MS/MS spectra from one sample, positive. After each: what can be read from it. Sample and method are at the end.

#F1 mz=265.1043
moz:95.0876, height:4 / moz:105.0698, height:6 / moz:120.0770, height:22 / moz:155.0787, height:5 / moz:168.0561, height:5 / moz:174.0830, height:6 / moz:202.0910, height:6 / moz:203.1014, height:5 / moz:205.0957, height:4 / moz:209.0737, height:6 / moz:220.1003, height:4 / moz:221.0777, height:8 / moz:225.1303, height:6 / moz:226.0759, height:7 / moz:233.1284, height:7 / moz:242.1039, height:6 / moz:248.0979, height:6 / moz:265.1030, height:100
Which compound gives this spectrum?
Ion formula probably C12H18NaO5+. Another ion of the same compound would help confirm this. RT = 149 s

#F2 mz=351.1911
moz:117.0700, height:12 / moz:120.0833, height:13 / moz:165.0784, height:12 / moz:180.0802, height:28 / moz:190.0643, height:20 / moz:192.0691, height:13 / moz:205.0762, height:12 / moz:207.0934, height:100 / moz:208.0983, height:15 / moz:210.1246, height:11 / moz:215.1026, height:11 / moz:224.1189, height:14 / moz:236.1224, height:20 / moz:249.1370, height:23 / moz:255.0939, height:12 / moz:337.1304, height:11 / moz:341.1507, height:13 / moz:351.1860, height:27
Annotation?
Ion formula probably C19H23N6O+. A better scan would help confirm this. RT = 151 s

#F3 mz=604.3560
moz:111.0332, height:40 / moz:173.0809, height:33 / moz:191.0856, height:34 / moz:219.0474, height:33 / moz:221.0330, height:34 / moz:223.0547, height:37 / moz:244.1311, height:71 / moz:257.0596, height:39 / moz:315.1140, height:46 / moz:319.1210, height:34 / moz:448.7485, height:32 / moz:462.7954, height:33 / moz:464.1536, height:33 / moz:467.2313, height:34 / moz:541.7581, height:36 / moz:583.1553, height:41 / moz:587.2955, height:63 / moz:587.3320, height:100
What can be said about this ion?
Ion formula C26H54NO14+; adduct and structure open. A better scan would help confirm this. RT = 152 s

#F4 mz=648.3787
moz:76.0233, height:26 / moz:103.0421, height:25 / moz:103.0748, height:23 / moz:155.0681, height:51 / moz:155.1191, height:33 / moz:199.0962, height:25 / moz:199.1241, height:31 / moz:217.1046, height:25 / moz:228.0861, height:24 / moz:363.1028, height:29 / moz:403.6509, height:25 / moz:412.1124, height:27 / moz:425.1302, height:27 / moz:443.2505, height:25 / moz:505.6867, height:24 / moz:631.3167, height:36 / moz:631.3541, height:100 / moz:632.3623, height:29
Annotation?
Ion formula C28H58NO15+; adduct and structure open. A better scan would help confirm this. RT = 154 s

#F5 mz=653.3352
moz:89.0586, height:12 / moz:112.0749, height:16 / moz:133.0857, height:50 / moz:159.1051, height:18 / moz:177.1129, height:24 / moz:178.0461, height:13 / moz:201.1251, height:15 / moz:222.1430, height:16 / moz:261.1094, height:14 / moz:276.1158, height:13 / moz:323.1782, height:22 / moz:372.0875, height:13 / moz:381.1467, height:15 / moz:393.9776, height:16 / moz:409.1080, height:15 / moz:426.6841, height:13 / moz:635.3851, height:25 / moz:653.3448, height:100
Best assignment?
Fragments with one fitting formula: 133.0857 C6H13O3+, 89.0586 C4H9O2+. Often a marker: 133.0857 (polyethylene glycol unit), 89.0586 (polyethylene glycol unit); isomers are possible. RT = 155 s

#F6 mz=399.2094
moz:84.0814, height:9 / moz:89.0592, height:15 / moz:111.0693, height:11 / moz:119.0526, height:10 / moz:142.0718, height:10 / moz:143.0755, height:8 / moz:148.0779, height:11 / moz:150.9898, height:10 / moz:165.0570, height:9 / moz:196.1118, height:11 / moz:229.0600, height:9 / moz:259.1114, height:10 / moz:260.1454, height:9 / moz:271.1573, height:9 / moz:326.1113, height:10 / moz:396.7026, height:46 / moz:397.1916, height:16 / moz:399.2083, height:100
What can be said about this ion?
Fragments with one fitting formula: 89.0592 C4H9O2+, 84.0814 C5H10N+. Often a marker: 89.0592 (polyethylene glycol unit), 84.0814 (lysine or pipecolate immonium); isomers are possible. RT = 156 s

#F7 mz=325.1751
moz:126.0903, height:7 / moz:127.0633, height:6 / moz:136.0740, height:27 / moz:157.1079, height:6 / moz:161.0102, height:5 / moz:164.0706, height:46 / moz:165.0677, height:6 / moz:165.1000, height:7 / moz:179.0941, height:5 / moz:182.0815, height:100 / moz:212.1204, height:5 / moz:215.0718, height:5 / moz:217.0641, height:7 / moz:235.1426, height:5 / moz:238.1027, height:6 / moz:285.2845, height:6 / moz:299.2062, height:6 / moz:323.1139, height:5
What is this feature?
Ion formula probably C16H25N2O5+. A better scan would help confirm this. RT = 157 s.
Fragment ions: 126.0903 C7H12NO+ | 164.0706 C9H10NO2+ | 182.0815 C9H12NO3+ | 235.1426 C13H19N2O2+ (loss of C3H6O3)

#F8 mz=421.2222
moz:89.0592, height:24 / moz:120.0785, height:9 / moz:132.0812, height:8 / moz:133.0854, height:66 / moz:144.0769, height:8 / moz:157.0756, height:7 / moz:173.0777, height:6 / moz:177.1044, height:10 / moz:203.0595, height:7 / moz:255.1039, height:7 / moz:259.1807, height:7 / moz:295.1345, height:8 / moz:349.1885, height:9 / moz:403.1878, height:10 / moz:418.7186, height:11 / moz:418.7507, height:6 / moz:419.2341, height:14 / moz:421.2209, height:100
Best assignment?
Fragments with one fitting formula: 157.0756 C10H9N2+, 132.0812 C9H10N+, 89.0592 C4H9O2+. Often a marker: 89.0592 (polyethylene glycol unit); isomers are possible. RT = 157 s

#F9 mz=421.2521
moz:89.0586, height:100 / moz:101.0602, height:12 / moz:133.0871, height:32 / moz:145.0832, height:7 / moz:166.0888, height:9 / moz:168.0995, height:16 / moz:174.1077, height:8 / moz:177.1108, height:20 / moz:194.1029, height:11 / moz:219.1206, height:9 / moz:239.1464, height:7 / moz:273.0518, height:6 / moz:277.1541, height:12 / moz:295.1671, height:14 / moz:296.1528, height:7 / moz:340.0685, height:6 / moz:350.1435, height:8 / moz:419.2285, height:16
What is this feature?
Fragments with one fitting formula: 101.0602 C5H9O2+, 89.0586 C4H9O2+. Often a marker: 89.0586 (polyethylene glycol unit); isomers are possible. RT = 158 s

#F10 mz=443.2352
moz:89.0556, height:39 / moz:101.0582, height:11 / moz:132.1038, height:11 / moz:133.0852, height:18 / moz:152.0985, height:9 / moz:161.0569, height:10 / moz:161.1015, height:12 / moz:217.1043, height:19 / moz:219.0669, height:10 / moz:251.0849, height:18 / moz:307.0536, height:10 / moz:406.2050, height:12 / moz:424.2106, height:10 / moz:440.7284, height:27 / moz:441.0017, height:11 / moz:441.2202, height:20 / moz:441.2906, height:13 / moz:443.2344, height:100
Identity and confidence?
No annotation. RT = 158 s

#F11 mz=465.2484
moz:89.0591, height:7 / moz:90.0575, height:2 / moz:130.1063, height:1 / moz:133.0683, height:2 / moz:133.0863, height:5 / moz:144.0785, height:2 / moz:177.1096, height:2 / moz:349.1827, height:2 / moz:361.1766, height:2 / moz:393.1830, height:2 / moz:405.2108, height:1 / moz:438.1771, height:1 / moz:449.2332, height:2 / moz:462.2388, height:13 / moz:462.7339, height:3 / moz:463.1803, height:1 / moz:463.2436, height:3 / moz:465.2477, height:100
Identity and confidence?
Fragments with one fitting formula: 133.0863 C6H13O3+, 89.0591 C4H9O2+. Often a marker: 133.0863 (polyethylene glycol unit), 89.0591 (polyethylene glycol unit); isomers are possible. RT = 159 s

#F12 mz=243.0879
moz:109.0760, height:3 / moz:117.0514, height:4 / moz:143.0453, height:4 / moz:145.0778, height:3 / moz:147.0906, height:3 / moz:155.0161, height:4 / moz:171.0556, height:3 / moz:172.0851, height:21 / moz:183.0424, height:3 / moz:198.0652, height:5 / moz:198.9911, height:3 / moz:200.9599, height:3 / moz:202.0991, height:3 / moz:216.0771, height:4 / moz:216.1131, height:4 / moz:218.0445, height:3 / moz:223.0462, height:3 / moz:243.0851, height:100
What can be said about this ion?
Ion formula C12H11N4O2+; adduct and structure open. RT = 160 s

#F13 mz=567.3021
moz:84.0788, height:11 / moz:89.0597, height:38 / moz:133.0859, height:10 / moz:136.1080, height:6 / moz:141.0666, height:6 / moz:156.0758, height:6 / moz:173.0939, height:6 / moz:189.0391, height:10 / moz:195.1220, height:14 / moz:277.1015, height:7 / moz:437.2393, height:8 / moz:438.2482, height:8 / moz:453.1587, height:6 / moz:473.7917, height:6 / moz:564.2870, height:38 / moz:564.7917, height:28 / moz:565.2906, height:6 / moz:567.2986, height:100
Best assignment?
Fragments with one fitting formula: 156.0758 C6H10N3O2+, 133.0859 C6H13O3+, 89.0597 C4H9O2+. Often a marker: 133.0859 (polyethylene glycol unit), 89.0597 (polyethylene glycol unit); isomers are possible. RT = 160 s

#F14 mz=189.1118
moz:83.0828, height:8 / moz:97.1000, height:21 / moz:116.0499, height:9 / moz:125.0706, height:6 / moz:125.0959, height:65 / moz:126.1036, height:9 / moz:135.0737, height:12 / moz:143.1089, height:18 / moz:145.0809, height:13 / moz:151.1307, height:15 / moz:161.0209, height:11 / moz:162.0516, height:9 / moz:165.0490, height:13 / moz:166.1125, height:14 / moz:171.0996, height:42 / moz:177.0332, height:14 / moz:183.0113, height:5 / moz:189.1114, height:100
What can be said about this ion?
C9H17O4+; most likely C9H16O4 as [M+H]+. No structure assigned. RT = 161 s

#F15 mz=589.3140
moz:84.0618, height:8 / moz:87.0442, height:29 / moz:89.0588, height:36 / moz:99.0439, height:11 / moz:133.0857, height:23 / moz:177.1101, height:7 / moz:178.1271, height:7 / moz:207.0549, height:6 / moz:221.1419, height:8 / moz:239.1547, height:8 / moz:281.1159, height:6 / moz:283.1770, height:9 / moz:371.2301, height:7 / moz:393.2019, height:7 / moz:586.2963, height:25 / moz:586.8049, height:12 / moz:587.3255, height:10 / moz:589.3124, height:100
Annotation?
Fragments with one fitting formula: 89.0588 C4H9O2+, 87.0442 C4H7O2+. Often a marker: 89.0588 (polyethylene glycol unit); isomers are possible. RT = 161 s

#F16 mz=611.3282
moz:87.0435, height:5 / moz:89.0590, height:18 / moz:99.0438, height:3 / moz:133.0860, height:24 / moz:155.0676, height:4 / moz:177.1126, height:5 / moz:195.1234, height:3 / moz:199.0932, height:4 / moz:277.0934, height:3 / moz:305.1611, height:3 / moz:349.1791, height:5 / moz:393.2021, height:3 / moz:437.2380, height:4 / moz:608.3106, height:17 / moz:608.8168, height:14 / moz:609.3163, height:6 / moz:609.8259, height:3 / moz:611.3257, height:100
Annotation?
Fragments with one fitting formula: 133.0860 C6H13O3+, 89.0590 C4H9O2+, 87.0435 C4H7O2+. Often a marker: 133.0860 (polyethylene glycol unit), 89.0590 (polyethylene glycol unit); isomers are possible. RT = 162 s

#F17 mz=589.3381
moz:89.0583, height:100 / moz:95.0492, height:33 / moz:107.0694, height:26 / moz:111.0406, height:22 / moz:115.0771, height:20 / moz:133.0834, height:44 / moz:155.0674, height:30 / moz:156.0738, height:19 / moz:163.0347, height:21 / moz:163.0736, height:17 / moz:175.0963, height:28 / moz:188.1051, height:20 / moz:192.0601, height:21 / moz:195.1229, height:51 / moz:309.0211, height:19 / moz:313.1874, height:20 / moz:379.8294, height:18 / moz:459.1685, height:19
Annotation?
Fragments with one fitting formula: 107.0694 C4H11O3+, 95.0492 C6H7O+, 89.0583 C4H9O2+. Often a marker: 89.0583 (polyethylene glycol unit); isomers are possible. RT = 162 s

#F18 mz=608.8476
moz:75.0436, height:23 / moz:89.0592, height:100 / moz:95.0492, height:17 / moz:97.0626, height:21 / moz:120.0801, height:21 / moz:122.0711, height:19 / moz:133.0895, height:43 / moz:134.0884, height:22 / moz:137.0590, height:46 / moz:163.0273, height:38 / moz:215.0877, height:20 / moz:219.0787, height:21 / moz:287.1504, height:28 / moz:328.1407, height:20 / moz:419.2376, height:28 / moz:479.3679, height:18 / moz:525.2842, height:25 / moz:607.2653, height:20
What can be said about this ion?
Fragments with one fitting formula: 120.0801 C8H10N+, 95.0492 C6H7O+, 89.0592 C4H9O2+, 75.0436 C3H7O2+. Often a marker: 120.0801 (phenylalanine immonium), 89.0592 (polyethylene glycol unit); isomers are possible. RT = 162 s

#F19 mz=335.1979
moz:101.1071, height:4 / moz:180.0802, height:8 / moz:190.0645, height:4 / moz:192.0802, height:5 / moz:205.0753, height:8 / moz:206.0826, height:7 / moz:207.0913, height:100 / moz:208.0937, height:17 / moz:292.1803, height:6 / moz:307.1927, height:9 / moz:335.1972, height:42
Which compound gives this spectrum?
Likely CN1CCN(Cc2ccc(-c3ccccc3-c3nn[nH]n3)cc2)CC1 (C19H22N6, [M+H]+). Class: Benzene and substituted derivatives. RT = 163 s.
Structure candidates for C19H22N6 [M+H]+, most likely first: CN1CCN(Cc2ccc(-c3ccccc3-c3nn[nH]n3)cc2)CC1: 74% | CCCCC(N)=NCc1ccc(-c2ccccc2-c2nn[nH]n2)cc1: 3% | something else: 23%
Fragment ions: 101.1071 C5H13N2+ | 180.0802 C13H10N+ | 190.0645 C14H8N+ | 192.0802 C14H10N+ | 205.0753 C14H9N2+ | 207.0913 C14H11N2+ | 335.1972 C19H23N6+ precursor

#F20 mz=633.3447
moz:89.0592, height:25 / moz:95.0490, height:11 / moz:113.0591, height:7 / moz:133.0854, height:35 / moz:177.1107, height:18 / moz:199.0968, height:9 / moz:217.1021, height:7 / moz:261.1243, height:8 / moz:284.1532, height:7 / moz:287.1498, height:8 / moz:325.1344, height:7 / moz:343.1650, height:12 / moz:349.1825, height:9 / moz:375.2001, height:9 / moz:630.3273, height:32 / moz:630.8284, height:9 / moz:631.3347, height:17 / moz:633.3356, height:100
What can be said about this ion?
Fragments with one fitting formula: 89.0592 C4H9O2+. Often a marker: 89.0592 (polyethylene glycol unit); isomers are possible. RT = 163 s

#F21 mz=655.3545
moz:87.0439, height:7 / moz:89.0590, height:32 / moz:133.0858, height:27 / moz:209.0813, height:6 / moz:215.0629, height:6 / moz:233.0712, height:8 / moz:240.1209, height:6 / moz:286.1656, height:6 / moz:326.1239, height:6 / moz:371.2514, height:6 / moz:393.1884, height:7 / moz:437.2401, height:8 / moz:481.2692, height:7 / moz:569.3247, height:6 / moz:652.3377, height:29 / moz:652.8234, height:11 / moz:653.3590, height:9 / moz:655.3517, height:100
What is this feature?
Fragments with one fitting formula: 133.0858 C6H13O3+, 89.0590 C4H9O2+, 87.0439 C4H7O2+. Often a marker: 133.0858 (polyethylene glycol unit), 89.0590 (polyethylene glycol unit); isomers are possible. RT = 163 s

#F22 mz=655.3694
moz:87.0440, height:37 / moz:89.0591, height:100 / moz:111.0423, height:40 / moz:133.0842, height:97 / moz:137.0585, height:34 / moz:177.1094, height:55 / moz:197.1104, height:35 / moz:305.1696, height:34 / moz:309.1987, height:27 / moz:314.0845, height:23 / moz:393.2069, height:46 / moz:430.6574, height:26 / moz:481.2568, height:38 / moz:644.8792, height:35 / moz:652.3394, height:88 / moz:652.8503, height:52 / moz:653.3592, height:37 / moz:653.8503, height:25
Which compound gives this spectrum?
Fragments with one fitting formula: 89.0591 C4H9O2+, 87.0440 C4H7O2+. Often a marker: 89.0591 (polyethylene glycol unit); isomers are possible. RT = 164 s

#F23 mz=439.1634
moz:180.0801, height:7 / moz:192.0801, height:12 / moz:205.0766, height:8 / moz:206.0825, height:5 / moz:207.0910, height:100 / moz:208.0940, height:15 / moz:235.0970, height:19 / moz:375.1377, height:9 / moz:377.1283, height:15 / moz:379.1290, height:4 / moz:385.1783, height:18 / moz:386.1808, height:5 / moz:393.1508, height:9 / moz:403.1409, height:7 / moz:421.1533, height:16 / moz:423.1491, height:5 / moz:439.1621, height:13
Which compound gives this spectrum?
[M+H]+ of C22H23ClN6O2; a weak lead is CC(O)CCc1nc(Cl)c(CO)n1Cc1ccc(-c2ccccc2-c2nn[nH]n2)cc1 or something close to it. Class: Azoles. RT = 169 s.
Structure candidates for C22H23ClN6O2 [M+H]+, most likely first: CC(O)CCc1nc(Cl)c(CO)n1Cc1ccc(-c2ccccc2-c2nn[nH]n2)cc1: 11% | CCCC(O)c1nc(Cl)c(CO)n1Cc1ccc(-c2ccccc2-c2nn[nH]n2)cc1: 6% | something else: 83%
Fragment ions: 180.0801 C13H10N+ | 192.0801 C14H10N+ | 207.0910 C14H11N2+ | 235.0970 C14H11N4+ | 379.1290 C21H20ClN4O+ (loss of CH4N2O) | 403.1409 C22H20ClN6+ (loss of 2 H2O) | 421.1533 C22H22ClN6O+ (loss of H2O) | 439.1621 C22H24ClN6O2+ precursor

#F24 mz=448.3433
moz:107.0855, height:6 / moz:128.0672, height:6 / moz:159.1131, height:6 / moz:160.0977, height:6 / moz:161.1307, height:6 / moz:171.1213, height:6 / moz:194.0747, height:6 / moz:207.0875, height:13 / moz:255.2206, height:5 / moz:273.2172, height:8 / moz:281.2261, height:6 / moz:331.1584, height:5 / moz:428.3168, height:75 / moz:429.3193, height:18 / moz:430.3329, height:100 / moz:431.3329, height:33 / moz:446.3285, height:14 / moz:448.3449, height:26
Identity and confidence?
Ion formula C27H46NO4+; adduct and structure open. A better scan would help confirm this. RT = 174 s

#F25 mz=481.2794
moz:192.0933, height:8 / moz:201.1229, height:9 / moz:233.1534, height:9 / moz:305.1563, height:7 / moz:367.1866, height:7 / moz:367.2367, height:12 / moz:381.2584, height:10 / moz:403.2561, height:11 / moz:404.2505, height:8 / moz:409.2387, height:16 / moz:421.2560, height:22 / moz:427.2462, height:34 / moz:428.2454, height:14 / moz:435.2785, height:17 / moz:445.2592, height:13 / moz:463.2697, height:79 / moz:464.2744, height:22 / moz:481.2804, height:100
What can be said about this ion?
Mass differences fit H2O to 463.2697, 2 H2O to 445.2592, 3 H2O to 427.2462, C2H4O2 to 421.2560. Candidate ion formulas, none certain: C27H37N4O4+, score 0.17. RT = 176 s

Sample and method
Species: Homo sapiens
MS platform: maXis
Study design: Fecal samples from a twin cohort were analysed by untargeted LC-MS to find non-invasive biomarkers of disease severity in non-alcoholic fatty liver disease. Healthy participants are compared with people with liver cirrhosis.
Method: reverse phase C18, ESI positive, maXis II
Material: feces
Extract: methanol-water (1:1)
Clinical group: healthy
Data set: twin study
